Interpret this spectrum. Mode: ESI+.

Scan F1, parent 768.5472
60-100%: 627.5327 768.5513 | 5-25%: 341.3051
Best ion formula, uncertain: C43H79NO8P+. (p = 0.82). Eluted at 1069 s.
Fragment ions: 768.5513 precursor | 627.5327 C41H71O4+ | 341.3051 C21H41O3+

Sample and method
Source: Mus musculus
Study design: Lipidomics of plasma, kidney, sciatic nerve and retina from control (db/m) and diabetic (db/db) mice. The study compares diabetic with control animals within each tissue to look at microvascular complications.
Genotype: db/m
Health: control
Enos background: +/+
Material: kidney
Project: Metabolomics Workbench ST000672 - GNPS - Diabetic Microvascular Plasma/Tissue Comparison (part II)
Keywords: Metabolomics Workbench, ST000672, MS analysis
